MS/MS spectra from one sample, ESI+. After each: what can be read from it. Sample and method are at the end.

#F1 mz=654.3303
* m/z: 55.055, relInt: 8, annotation: C4H7+
* m/z: 57.070, relInt: 24, annotation: C4H9+
* m/z: 65.039, relInt: 6, annotation: C5H5+
* m/z: 83.049, relInt: 33, annotation: C5H7O+
* m/z: 91.054, relInt: 11, annotation: C7H7+
* m/z: 98.984, relInt: 7, annotation: H4O4P+
* m/z: 104.062, relInt: 3
* m/z: 105.070, relInt: 9, annotation: C8H9+
* m/z: 115.054, relInt: 4, annotation: C9H7+
* m/z: 117.070, relInt: 5, annotation: C9H9+
* m/z: 119.085, relInt: 5, annotation: C9H11+
* m/z: 132.093, relInt: 4
* m/z: 141.070, relInt: 4, annotation: C11H9+
* m/z: 147.117, relInt: 9, annotation: C11H15+
* m/z: 151.015, relInt: 3
* m/z: 175.015, relInt: 4, annotation: C6H8O4P+
* m/z: 525.180, relInt: 6, annotation: C25H35O8P2+
* m/z: 581.243, relInt: 48, annotation: C29H43O8P2+ (loss of C4H11N)
* m/z: 582.246, relInt: 9
* m/z: 637.305, relInt: 100, annotation: C33H51O8P2+ (loss of NH3)
* m/z: 638.308, relInt: 23
* m/z: 654.331, relInt: 17, annotation: C33H54NO8P2+ (precursor)
Annotation?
[M+NH4]+ of C33H50O8P2; best candidate, uncertain: CC(C)(C)c1ccc(OP2(=O)OCC3(CO2)COP(=O)(Oc2ccc(C(C)(C)C)cc2C(C)(C)C)OC3)c(C(C)(C)C)c1. Confidence 0.65. Retention 14.9 min.
Candidates for C33H50O8P2 [M+NH4]+, with the chance of each: CC(C)(C)c1ccc(OP2(=O)OCC3(CO2)COP(=O)(Oc2ccc(C(C)(C)C)cc2C(C)(C)C)OC3)c(C(C)(C)C)c1: 65%; not listed: 35%

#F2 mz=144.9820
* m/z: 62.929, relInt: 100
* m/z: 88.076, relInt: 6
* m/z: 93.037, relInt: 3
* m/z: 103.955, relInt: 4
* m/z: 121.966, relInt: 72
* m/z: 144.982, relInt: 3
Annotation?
Likely inorganic or metal-containing ion. Confidence 0.80. Retention 14.9 min.

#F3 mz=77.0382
* m/z: 50.016, relInt: 46, annotation: C4H2+•
* m/z: 51.023, relInt: 100, annotation: C4H3+ (loss of C2H2)
* m/z: 53.039, relInt: 7
* m/z: 53.856, relInt: 4
* m/z: 58.817, relInt: 4
* m/z: 59.037, relInt: 4
* m/z: 59.393, relInt: 4
* m/z: 77.039, relInt: 22, annotation: C6H5+ (precursor)
Identity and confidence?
[M+H-H2O]+ of C6H6O; best candidate, uncertain: Phenol, Oc1ccccc1. Confidence 0.66. Retention 14.9 min.
Candidates for C6H6O [M+H-H2O]+, with the chance of each: Phenol, Oc1ccccc1: 66%; not listed: 34%

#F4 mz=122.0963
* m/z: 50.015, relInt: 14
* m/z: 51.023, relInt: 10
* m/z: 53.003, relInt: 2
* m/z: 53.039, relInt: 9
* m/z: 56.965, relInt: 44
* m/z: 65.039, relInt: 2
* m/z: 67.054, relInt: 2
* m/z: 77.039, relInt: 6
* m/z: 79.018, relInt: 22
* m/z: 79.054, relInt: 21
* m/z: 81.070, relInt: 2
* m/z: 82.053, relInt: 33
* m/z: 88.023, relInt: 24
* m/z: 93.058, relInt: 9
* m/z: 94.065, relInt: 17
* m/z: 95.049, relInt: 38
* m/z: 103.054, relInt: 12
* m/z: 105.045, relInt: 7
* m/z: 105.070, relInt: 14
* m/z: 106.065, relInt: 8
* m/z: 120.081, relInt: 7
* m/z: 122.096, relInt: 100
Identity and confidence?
Ion C8H12N+, likely [M+H]+ of C8H11N; structure open. Retention 14.9 min.

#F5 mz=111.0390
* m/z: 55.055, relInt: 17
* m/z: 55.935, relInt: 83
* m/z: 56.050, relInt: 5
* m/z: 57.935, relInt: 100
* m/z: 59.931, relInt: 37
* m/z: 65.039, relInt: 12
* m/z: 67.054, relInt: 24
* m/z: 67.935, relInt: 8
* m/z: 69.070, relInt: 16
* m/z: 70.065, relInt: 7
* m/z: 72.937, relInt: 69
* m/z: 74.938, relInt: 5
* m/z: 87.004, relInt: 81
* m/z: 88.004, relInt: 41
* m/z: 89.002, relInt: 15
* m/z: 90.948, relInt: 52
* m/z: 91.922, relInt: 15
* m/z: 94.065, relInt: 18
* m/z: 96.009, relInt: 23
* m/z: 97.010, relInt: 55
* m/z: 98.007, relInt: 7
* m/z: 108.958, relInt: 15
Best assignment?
Likely inorganic or metal-containing ion. This scan alone may not settle the call. Confidence 0.78. Retention 14.9 min.

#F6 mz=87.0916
* m/z: 51.940, relInt: 16
* m/z: 53.003, relInt: 16
* m/z: 56.050, relInt: 10, annotation: C3H6N+ (loss of CH5N)
* m/z: 69.034, relInt: 13
* m/z: 70.065, relInt: 100, annotation: C4H8N+ (loss of NH3)
* m/z: 71.049, relInt: 20
* m/z: 87.092, relInt: 25, annotation: C4H11N2+ (precursor)
Which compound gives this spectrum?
Ion C4H11N2+, likely [M+H]+ of C4H10N2; structure open. This scan alone may not settle the call. Confidence 0.85. Retention 14.9 min.
Candidates for C4H10N2 [M+H]+, with the chance of each: 3-iminobutan-2-amine, CC(=N)C(C)N: 11%; 2-methylcyclopropane-1,1-diamine, CC1CC1(N)N: 5%; but-3-ene-2,2-diamine, C=CC(C)(N)N: 4%; not listed: 80%

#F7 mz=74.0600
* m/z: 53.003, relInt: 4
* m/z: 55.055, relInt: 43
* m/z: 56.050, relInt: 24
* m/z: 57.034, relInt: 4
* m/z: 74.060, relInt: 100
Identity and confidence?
Ion C3H8NO+, likely [M+H]+ of C3H7NO; structure open. Retention 14.9 min.

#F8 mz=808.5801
* m/z: 57.070, relInt: 10, annotation: C4H9+
* m/z: 60.081, relInt: 3, annotation: C3H10N+
* m/z: 67.054, relInt: 20, annotation: C5H7+
* m/z: 69.070, relInt: 4, annotation: C5H9+
* m/z: 71.073, relInt: 15
* m/z: 71.086, relInt: 4, annotation: C5H11+
* m/z: 79.054, relInt: 2
* m/z: 81.070, relInt: 18, annotation: C6H9+
* m/z: 86.096, relInt: 82, annotation: C5H12N+
* m/z: 91.054, relInt: 3, annotation: C7H7+
* m/z: 93.070, relInt: 4, annotation: C7H9+
* m/z: 95.086, relInt: 13, annotation: C7H11+
* m/z: 125.000, relInt: 17
* m/z: 146.982, relInt: 22, annotation: C2H5NaO4P+
* m/z: 184.073, relInt: 36
* m/z: 486.580, relInt: 2
* m/z: 550.769, relInt: 2
* m/z: 625.519, relInt: 18
* m/z: 626.515, relInt: 6
* m/z: 749.508, relInt: 17, annotation: C41H75NaO8P+ (loss of C3H9N)
* m/z: 776.573, relInt: 2
* m/z: 808.581, relInt: 100, annotation: C44H84NNaO8P+ (precursor)
What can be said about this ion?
Best ion formula, uncertain: C44H84NNaO8P+. Confidence 0.52. Retention 14.9 min.

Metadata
Organism or sample type: Homo sapiens
MS platform: Q Exactive
Clinical group: first episode psychosis
Material: plasma
Data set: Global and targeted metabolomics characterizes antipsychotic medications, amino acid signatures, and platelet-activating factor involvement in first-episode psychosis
